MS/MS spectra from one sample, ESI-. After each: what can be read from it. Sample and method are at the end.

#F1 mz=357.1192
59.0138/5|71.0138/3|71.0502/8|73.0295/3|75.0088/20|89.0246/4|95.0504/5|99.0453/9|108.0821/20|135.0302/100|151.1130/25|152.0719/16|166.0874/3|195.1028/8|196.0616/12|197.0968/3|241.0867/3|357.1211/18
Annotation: By mass alone: 152.0719 C8H10NO2-, 151.1130 C10H15O-, 108.0821 C7H10N-, 99.0453 C5H7O2-, 95.0504 C6H7O-, 75.0088 C2H3O3-, 59.0138 C2H3O2-. Formula: undetermined. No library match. CE 27.5.

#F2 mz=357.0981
58.0297/6|106.0663/9|107.0698/7|114.0198/6|119.0504/9 [C8H7O-]|123.0454/7 [C7H7O2-]|131.0461/10|134.0376/10 [C8H6O2-•]|135.0302/12 [C4H7O5-]|143.0504/7 [C10H7O-]|151.0597/7|155.0464/6|203.0351/16 [C11H7O4-]|242.1400/8|251.0712/12 [C16H11O3-]|280.0735/10 [C17H12O4-•]|295.0975/7 [C18H15O4- (CH2O3 lost)]|357.0978/100 [precursor]
Annotation: Ion formula probably C19H17O7-. Estimated probability 0.86. CE 27.5.
Candidates for C19H18O7 [M-H]-, with the chance of each: COc1cc(C2C(C(=O)O)C(c3ccc(O)cc3)C2C(=O)O)ccc1O (21%); COc1cc(C2C(C(=O)O)C(C(=O)O)C2c2ccc(O)cc2)ccc1O (9%); COc1ccc(C=CC(=O)OCC(=O)Cc2ccc(O)c(O)c2)cc1O (7%); none of these (63%)

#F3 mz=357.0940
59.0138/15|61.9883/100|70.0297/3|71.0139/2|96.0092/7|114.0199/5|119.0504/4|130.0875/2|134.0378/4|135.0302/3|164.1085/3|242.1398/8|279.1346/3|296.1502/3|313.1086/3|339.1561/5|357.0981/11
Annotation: Ranked ion formulas (unconfirmed): C14H17N2O9- (75% of fragment height); C15H21N2O4S2- (82% of fragment height). Under C14H17N2O9-: peaks explained: 114.0199 C4H4NO3-, 96.0092 C4H2NO2-, 59.0138 C2H3O2-. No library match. CE 27.5.

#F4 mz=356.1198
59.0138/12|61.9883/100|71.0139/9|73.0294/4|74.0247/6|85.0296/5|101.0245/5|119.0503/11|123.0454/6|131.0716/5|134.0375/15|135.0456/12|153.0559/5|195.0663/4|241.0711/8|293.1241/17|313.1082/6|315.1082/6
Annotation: Ranked ion formulas (unconfirmed): C12H22NO11- (89% of fragment height). Under C12H22NO11-: fragment formulas: 241.0711 C11H13O6-, 195.0663 C10H11O4-, 153.0559 C8H9O3-, 135.0456 C8H7O2-, 131.0716 C6H11O3-, 123.0454 C7H7O2-, 119.0503 C8H7O-, 101.0245 C4H5O3-, 85.0296 C4H5O2-, 74.0247 C2H4NO2-, 73.0294 C3H5O2-, 71.0139 C3H3O2-, 59.0138 C2H3O2-. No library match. CE 27.5.

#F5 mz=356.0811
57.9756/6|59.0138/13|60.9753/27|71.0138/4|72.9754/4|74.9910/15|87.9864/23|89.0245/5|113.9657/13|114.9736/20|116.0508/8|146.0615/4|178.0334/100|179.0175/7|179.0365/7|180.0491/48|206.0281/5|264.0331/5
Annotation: Mass differences fit C6H8O6 to 180.0491. By mass alone: 116.0508 C8H6N-, 89.0245 C3H5O3-, 59.0138 C2H3O2-. Ranked ion formulas (unconfirmed): C15H18NO7S- (96% of fragment height). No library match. CE 27.5.

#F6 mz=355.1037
55.0188/27 [C3H3O-]|59.0138/9 [C2H3O2-]|71.0138/14 [C3H3O2-]|83.0139/7 [C4H3O2-]|85.0296/10 [C4H5O2-]|87.0088/19 [C3H3O3-]|115.0038/32 [C4H3O4-]|130.0875/30|152.9962/7|153.0923/56 [C9H13O2-]|154.9988/100|155.1082/7 [C9H15O2-]|157.0143/9 [C6H5O5-]|166.0876/7|175.0249/69 [C6H7O6-]|197.0819/19 [C10H13O4-]|270.2188/12|355.1041/27 [precursor]
Annotation: Ion C16H19O9-, likely [M-H]- of C16H20O9; structure open. Estimated probability 0.77. CE 27.5.
Candidates for C16H20O9 [M-H]-, with the chance of each: CCC(=O)OCc1ccc(OC2OC(C(=O)O)C(O)C(O)C2O)cc1 (15%); COc1cccc(CCC(=O)OC2OC(C(=O)O)C(O)C(O)C2O)c1 (13%); none of these (72%)

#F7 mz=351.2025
59.0138/100 [C2H3O2-]|291.1816/3
Annotation: Likely Octyl beta-D-glucopyranoside, CCCCCCCCOC1OC(CO)C(O)C(O)C1O or a close isomer (C14H28O6, [M+CH3COO]-). Estimated probability 0.71. CE 27.5.
Candidates for C14H28O6 [M+CH3COO]-, with the chance of each: Octyl beta-D-glucopyranoside, CCCCCCCCOC1OC(CO)C(O)C(O)C1O (30%); CCCCCC(CC)OC1OC(CO)C(O)C(O)C1O (3%); none of these (67%)

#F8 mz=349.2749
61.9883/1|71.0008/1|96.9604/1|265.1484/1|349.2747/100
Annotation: Ion formula probably C22H37O3-. CE 27.5.

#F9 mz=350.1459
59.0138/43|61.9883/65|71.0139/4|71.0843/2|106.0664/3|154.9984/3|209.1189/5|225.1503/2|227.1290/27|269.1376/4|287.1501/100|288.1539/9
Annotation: Ranked ion formulas (unconfirmed): C14H24NO9- (77% of fragment height). Under C14H24NO9-: assigned ions: 227.1290 C12H19O4-, 209.1189 C12H17O3-, 59.0138 C2H3O2-. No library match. CE 27.5.

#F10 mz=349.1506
59.0138/100 [C2H3O2-]|71.0138/2
Annotation: Ion C15H25O9-, likely [M-H]- of C15H26O9; structure open. Estimated probability 0.77. CE 27.5.

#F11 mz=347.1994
59.0138/84 [C2H3O2-]|61.9882/45|78.9594/26 [CClO2-]|82.9137/16|99.0089/17 [C4H3O3-]|211.1331/26|222.1389/17|224.7514/19|293.2117/100 [C18H29O3- (H3ClO lost)]|294.2149/26
Annotation: Ion formula probably C18H32ClO4-. Estimated probability 0.62. CE 27.5.

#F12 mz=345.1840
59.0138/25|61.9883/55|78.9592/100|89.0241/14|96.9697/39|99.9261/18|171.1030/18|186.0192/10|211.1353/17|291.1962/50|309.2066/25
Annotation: By mass alone: 171.1030 C9H15O3-, 89.0241 C3H5O3-, 59.0138 C2H3O2-. Formula: undetermined. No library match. CE 27.5.

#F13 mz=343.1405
59.0138/19 [C2H3O2-]|71.0139/8 [C3H3O2-]|109.0297/15 [C6H5O2-]|121.0296/7 [C7H5O2-]|135.0454/13 [C8H7O2-]|136.0533/25 [C8H8O2-•]|137.0611/30 [C8H9O2-]|150.0688/23 [C9H10O2-•]|151.0768/14 [C9H11O2-]|162.0688/27 [C10H10O2-•]|163.0767/24 [C10H11O2-]|165.0560/9 [C9H9O3-]|180.0794/60 [C10H12O3-•]|181.0510/92 [C9H9O4-]|181.0871/100 [C10H13O3-]|182.0541/6|182.0905/7|255.1022/9
Annotation: Tentatively Cc1cc(OC2OC(CO)C(O)C(O)C2O)c(C(C)CO)cc1O or a related isomer (C16H24O8, [M-H]-). Estimated probability 0.50. CE 27.5.
Candidates for C16H24O8 [M-H]-, with the chance of each: Cc1cc(OC2OC(CO)C(O)C(O)C2O)c(C(C)CO)cc1O (26%); none of these (74%)

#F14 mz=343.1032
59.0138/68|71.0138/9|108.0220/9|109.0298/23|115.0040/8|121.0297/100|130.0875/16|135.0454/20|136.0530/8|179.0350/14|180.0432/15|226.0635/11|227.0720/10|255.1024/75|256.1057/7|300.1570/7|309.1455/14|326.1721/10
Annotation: By mass alone: 130.0875 C6H12NO2-, 115.0040 C4H3O4-, 109.0298 C6H5O2-, 71.0138 C3H3O2-, 59.0138 C2H3O2-. Formula: undetermined. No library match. CE 27.5.

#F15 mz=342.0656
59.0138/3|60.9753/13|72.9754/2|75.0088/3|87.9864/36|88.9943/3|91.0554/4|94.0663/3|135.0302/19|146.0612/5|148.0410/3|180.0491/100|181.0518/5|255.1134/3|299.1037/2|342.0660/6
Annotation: Ranked ion formulas (unconfirmed): C14H16NO7S- (94% of fragment height). The first would be C14H17NO7S as [M-H]-. Under C14H16NO7S-: peaks explained: 180.0491 C9H10NOS-, 146.0612 C9H8NO-, 135.0302 C4H7O5-, 87.9864 C2H2NOS-, 60.9753 CHOS-. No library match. CE 27.5.

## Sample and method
Source given for the study: Carica papaya
MS platform: Q Exactive
Data set: Reference metabolome of Carica papaya, several tissues, redundant spectra removed
